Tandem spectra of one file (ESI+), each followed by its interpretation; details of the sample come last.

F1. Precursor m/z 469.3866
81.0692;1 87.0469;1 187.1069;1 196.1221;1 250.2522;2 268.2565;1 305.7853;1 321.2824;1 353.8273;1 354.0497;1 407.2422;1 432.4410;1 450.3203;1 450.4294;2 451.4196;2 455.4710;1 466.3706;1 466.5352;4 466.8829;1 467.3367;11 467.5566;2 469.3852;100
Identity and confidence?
The ion is C26H54NaO5+. Another ion of the same compound would help confirm this. It comes off at 513 s.

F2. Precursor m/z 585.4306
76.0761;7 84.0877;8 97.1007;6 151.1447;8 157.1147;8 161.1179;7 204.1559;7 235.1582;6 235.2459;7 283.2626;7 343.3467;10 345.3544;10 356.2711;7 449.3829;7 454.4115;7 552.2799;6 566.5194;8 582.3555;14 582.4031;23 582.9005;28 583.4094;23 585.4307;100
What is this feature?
Ion formula probably C31H62NaO8+. A better scan would help confirm this. It comes off at 513 s.

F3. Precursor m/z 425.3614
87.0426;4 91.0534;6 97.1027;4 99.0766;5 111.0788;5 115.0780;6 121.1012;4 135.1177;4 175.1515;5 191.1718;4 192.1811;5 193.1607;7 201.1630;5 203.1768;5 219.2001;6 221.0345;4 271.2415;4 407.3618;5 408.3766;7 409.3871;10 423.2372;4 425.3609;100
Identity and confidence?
Ion formula probably C26H49O4+. A better scan would help confirm this. It comes off at 514 s.

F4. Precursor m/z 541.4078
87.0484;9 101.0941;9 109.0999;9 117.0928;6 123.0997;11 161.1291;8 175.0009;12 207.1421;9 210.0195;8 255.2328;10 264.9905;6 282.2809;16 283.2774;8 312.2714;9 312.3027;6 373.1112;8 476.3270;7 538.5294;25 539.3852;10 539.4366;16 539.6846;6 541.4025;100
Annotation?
Ion formula probably C29H58NaO7+. Another ion of the same compound would help confirm this. It comes off at 516 s.

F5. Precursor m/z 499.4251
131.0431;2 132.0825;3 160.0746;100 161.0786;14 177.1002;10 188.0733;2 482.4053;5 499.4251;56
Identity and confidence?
Likely N-behenoyl-5-hydroxytryptamide, CCCCCCCCCCCCCCCCCCCCCC(=O)NCCc1c[nH]c2ccc(O)cc12 or a close isomer (C32H54N2O2, [M+H]+). Class: Indoles and derivatives. A better scan would help confirm this. Estimated probability 0.70. It comes off at 516 s.
Ranked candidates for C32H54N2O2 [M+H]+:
  N-behenoyl-5-hydroxytryptamide, CCCCCCCCCCCCCCCCCCCCCC(=O)NCCc1c[nH]c2ccc(O)cc12: 0.38
  CCCCCCCCCCCCCCCCCCCCCC(=O)NCCc1c[nH]c2cccc(O)c12 (in silico): 0.03
  none of these: 0.59
Fragment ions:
  160.0746 = C10H10NO+
  499.4251 = precursor

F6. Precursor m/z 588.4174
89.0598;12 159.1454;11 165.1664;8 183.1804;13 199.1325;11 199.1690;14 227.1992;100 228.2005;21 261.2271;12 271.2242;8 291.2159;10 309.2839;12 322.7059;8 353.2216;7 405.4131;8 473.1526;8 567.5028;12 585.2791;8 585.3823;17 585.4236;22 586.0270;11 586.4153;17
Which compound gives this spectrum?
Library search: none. No formula scored well. Low-mass fragments fit 89.0598 C4H9O2+. It comes off at 516 s.

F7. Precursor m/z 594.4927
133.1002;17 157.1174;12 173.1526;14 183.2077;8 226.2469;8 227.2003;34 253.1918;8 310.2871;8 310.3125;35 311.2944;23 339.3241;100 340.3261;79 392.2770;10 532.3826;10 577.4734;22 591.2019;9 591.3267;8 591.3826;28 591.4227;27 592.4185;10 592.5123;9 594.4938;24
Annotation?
Ion formula probably C32H68NO8+. Another ion of the same compound would help confirm this. It comes off at 518 s.

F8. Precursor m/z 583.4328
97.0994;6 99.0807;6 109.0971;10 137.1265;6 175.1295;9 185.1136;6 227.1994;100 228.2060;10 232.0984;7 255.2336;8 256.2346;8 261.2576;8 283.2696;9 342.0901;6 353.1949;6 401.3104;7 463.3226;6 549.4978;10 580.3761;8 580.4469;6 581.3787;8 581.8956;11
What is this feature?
[M+K]+ of C32H64O6; a weak lead is 2-[2-[2-(2-dodecoxyethoxy)ethoxy]ethoxy]ethyl dodecanoate, CCCCCCCCCCCCOCCOCCOCCOCCOC(=O)CCCCCCCCCCC or something close to it. A better scan would help confirm this. Estimated probability 0.69. It comes off at 518 s.
Ranked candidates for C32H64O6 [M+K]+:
  2-[2-[2-(2-dodecoxyethoxy)ethoxy]ethoxy]ethyl dodecanoate, CCCCCCCCCCCCOCCOCCOCCOCCOC(=O)CCCCCCCCCCC: 0.69
  none of these: 0.31
Fragment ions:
  99.0807 = C6H11O+
  227.1994 = C14H27O2+
  261.2576 = C19H33+

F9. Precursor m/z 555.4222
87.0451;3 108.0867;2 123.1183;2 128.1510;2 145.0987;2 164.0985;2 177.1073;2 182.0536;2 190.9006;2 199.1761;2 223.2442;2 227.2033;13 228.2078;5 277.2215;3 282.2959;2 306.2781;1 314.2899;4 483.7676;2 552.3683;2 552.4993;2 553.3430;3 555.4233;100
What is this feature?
Ion formula probably C30H60NaO7+. It comes off at 520 s.

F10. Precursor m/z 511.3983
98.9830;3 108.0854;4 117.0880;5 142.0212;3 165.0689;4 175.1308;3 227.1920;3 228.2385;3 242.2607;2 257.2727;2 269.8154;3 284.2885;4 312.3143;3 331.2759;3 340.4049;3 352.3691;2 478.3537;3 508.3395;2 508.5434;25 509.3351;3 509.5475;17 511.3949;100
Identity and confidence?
Ion formula probably C28H56NaO6+. A better scan would help confirm this. It comes off at 521 s.

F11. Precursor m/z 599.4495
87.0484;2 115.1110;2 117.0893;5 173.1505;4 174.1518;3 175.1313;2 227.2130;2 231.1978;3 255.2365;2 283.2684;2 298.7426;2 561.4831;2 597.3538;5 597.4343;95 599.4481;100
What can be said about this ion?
Ion formula probably C32H64NaO8+. Another ion of the same compound would help confirm this. It comes off at 521 s.

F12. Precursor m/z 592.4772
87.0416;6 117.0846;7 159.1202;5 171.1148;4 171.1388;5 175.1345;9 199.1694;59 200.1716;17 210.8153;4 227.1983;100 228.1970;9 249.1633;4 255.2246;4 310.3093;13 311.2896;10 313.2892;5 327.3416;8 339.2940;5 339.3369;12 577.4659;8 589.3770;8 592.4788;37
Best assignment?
Ion formula probably C32H66NO8+. Estimated probability 0.61. It comes off at 522 s.
Fragment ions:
  199.1694 = C12H23O2+
  227.1983 = C14H27O2+
  249.1633 = C19H21+
  310.3093 = C20H40NO+
  313.2892 = C23H37+
  592.4788 = precursor

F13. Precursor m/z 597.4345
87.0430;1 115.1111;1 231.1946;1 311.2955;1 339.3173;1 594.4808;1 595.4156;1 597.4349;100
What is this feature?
Ion formula probably C32H62NaO8+. Another ion of the same compound would help confirm this. Estimated probability 0.71. It comes off at 523 s.
Fragment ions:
  87.0430 = C4H7O2+
  115.1111 = C7H15O+
  231.1946 = C13H27O3+
  597.4349 = precursor

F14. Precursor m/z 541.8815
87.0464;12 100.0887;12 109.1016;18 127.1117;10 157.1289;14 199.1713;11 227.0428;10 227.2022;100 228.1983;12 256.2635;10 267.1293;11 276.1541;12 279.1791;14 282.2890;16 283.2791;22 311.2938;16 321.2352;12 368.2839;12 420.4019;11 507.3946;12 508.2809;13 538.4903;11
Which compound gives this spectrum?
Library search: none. No formula scored well. Low-mass fragments fit 127.1117 C8H15O+, 109.1016 C8H13+. It comes off at 523 s.

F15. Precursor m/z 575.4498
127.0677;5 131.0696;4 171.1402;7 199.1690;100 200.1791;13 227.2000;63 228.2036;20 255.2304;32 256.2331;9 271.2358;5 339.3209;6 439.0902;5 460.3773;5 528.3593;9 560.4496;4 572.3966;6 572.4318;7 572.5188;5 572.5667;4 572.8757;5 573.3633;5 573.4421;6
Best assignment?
Ion formula probably C32H63O8+. Estimated probability 0.81. It comes off at 524 s.
Ranked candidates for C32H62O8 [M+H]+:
  CCCCCCCCCCCC(=O)OCCOCCOCCOCCOCCOC(=O)CCCCCCCCC: 0.14
  none of these: 0.86
Fragment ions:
  131.0696 = C6H11O3+
  199.1690 = C12H23O2+
  227.2000 = C14H27O2+
  255.2304 = C16H31O2+

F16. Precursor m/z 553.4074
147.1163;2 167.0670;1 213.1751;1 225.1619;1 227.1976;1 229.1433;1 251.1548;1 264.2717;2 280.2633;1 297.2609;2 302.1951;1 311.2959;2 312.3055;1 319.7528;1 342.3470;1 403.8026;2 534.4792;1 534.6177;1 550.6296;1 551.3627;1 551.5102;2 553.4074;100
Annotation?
Ion formula probably C30H58NaO7+. A better scan would help confirm this. It comes off at 526 s.

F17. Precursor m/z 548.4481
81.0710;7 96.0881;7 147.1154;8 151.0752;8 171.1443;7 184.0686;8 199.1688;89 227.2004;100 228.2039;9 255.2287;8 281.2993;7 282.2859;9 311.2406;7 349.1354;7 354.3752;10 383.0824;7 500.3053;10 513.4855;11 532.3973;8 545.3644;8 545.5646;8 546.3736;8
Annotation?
Ion formula probably C30H62NO7+. A better scan would help confirm this. Estimated probability 0.80. It comes off at 527 s.
Fragment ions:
  147.1154 = C11H15+
  151.0752 = C9H11O2+
  199.1688 = C12H23O2+
  227.2004 = C14H27O2+

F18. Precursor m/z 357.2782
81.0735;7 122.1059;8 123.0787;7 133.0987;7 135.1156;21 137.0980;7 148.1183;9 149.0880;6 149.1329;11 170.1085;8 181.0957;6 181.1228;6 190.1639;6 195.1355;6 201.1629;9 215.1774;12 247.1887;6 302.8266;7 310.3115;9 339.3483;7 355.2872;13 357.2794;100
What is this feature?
The ion is C24H37O2+. It comes off at 527 s.

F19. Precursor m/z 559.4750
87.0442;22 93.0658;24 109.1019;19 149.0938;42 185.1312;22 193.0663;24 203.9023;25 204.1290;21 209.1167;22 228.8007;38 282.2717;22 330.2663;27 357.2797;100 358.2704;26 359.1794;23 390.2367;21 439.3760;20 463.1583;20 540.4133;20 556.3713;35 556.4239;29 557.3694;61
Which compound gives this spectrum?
Ion formula probably C36H63O4+. A better scan would help confirm this. Much of the strong signal is not assigned to this ion. It comes off at 529 s.

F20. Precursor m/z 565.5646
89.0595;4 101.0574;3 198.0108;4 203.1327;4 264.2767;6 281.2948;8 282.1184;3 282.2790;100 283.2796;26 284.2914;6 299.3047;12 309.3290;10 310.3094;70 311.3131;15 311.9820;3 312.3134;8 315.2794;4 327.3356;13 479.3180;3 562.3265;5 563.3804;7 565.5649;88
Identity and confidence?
Likely N-[2-(hexadecanoylamino)ethyl]octadecanamide, CCCCCCCCCCCCCCCCCC(=O)NCCNC(=O)CCCCCCCCCCCCCCC or a close isomer (C36H72N2O2, [M+H]+). Estimated probability 0.71. It comes off at 531 s.
Ranked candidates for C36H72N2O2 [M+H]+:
  N-[2-(hexadecanoylamino)ethyl]octadecanamide, CCCCCCCCCCCCCCCCCC(=O)NCCNC(=O)CCCCCCCCCCCCCCC: 0.71
  none of these: 0.29
Fragment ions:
  281.2948 = C18H37N2+
  282.2790 = C18H36NO+
  299.3047 = C18H39N2O+
  310.3094 = C20H40NO+
  327.3356 = C20H43N2O+
  565.5649 = precursor

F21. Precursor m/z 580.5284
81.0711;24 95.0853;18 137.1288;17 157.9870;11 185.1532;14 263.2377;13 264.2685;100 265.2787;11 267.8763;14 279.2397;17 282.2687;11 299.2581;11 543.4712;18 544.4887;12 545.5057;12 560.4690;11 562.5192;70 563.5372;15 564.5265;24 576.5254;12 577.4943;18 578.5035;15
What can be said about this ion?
The ion is C36H70NO4+. It comes off at 533 s.

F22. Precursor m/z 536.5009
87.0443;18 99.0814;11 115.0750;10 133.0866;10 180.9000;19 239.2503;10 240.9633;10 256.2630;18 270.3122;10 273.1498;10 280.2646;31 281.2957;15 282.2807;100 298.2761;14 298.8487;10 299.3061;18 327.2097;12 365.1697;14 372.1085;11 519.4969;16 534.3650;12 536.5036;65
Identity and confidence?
The ion is C34H66NO3+. A better scan would help confirm this. It comes off at 536 s.

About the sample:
Source: Homo sapiens
Instrument: maXis impact HD
Method: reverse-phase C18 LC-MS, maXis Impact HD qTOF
Extract: 90% ethanol-water
Material: stool (fecal swab)
Data set: American Gut Phase 1 - Metabolomics
